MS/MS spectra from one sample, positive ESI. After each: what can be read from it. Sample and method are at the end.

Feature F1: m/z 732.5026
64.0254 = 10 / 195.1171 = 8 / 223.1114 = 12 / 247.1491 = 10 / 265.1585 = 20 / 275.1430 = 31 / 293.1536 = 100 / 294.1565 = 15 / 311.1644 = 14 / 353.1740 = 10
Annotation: No confident formula. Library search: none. tR 514 s.

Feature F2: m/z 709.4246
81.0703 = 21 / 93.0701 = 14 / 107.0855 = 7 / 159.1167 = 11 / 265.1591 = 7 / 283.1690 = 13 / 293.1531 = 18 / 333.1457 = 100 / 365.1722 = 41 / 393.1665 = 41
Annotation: By mass alone: 159.1167 C12H15+, 107.0855 C8H11+, 93.0701 C7H9+, 81.0703 C6H9+. No confident formula. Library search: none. tR 515 s.

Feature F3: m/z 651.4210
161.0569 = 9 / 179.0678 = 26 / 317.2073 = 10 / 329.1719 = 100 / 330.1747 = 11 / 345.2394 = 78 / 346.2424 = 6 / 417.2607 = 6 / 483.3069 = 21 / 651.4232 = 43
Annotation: No confident formula. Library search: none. tR 517 s.

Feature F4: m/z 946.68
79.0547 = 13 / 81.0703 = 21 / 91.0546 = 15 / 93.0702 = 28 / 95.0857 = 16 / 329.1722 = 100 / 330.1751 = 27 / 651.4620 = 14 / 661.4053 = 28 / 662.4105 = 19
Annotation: By mass alone: 95.0857 C7H11+, 93.0702 C7H9+, 91.0546 C7H7+, 81.0703 C6H9+, 79.0547 C6H7+. No confident formula. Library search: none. tR 520 s.

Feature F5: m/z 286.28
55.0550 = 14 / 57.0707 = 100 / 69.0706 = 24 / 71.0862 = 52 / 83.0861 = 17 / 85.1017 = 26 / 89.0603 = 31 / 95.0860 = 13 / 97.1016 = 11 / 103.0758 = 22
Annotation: By mass alone: 85.1017 C6H13+, 83.0861 C6H11+, 71.0862 C5H11+, 69.0706 C5H9+, 57.0707 C4H9+, 55.0550 C4H7+. No confident formula. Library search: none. tR 521 s.

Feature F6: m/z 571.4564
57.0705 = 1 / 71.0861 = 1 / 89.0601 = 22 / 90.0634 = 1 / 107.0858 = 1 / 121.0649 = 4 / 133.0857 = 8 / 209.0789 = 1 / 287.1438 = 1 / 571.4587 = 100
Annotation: By mass alone: 89.0601 C4H9O2+, 71.0861 C5H11+, 57.0705 C4H9+. No confident formula. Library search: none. tR 524 s.

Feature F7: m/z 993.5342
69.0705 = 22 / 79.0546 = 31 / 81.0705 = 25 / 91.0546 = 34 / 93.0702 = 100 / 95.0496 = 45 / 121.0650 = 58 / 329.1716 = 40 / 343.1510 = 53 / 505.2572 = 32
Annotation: By mass alone: 95.0496 C6H7O+, 93.0702 C7H9+, 91.0546 C7H7+, 81.0705 C6H9+, 79.0546 C6H7+, 69.0705 C5H9+. No confident formula. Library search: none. tR 526 s.

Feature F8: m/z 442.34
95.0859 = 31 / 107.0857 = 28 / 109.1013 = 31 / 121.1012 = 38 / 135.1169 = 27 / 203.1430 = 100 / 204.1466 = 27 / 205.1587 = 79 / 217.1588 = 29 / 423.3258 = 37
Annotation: Likely formula C29H44O3 ([M+H]+, ion C29H45O3+). The selected precursor is its M+1 isotope peak. tR 527 s.

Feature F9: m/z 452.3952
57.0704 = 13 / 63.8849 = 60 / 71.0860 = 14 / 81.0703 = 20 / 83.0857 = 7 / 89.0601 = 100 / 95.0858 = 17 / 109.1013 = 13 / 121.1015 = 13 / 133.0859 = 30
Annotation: By mass alone: 109.1013 C8H13+, 95.0858 C7H11+, 89.0601 C4H9O2+, 83.0857 C6H11+, 81.0703 C6H9+, 71.0860 C5H11+, 57.0704 C4H9+. No confident formula. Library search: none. tR 528 s.

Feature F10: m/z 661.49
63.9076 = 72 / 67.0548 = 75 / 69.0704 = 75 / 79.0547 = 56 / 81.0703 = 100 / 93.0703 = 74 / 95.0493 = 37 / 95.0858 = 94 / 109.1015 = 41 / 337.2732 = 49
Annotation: By mass alone: 109.1015 C8H13+, 95.0858 C7H11+, 93.0703 C7H9+, 81.0703 C6H9+, 79.0547 C6H7+, 69.0704 C5H9+, 67.0548 C5H7+. No confident formula. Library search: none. tR 532 s.

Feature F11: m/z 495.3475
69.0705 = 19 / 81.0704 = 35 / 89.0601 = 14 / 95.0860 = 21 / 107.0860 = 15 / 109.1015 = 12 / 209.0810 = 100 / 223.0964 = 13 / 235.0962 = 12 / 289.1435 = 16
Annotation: By mass alone: 109.1015 C8H13+, 107.0860 C8H11+, 95.0860 C7H11+, 89.0601 C4H9O2+, 81.0704 C6H9+, 69.0705 C5H9+. No confident formula. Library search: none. tR 536 s.

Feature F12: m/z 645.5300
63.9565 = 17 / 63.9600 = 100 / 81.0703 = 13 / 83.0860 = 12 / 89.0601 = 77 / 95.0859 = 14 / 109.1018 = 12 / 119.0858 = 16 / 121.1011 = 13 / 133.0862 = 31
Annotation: By mass alone: 119.0858 C9H11+, 109.1018 C8H13+, 95.0859 C7H11+, 89.0601 C4H9O2+, 83.0860 C6H11+, 81.0703 C6H9+. No confident formula. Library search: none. tR 540 s.

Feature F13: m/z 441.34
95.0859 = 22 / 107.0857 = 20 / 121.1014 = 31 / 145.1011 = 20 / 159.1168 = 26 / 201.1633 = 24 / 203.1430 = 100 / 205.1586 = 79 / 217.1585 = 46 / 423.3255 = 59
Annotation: By mass alone: 159.1168 C12H15+, 145.1011 C11H13+, 107.0857 C8H11+, 95.0859 C7H11+. No confident formula. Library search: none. tR 546 s.

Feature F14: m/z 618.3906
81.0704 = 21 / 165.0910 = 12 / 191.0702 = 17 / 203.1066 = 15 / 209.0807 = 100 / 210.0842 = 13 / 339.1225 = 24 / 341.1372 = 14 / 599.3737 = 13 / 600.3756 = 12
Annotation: By mass alone: 81.0704 C6H9+. No confident formula. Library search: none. tR 547 s.

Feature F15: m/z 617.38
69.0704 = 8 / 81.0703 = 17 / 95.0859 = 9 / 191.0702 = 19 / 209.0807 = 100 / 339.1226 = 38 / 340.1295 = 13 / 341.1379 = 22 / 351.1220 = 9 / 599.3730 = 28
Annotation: By mass alone: 95.0859 C7H11+, 81.0703 C6H9+, 69.0704 C5H9+. No confident formula. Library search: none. tR 547 s.

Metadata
Organism: Euphorbiaceae
Acquired on: Q-Exactive Plus
Preparation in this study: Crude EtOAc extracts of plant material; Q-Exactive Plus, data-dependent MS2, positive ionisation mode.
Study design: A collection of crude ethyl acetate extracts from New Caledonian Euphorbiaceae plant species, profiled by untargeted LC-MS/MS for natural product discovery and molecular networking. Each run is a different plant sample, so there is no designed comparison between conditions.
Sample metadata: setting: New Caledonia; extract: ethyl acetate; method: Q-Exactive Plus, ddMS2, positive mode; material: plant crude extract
Title: New Caledonian Euphorbiaceae part1
Tags: euphorbiaceae, new-caledonia
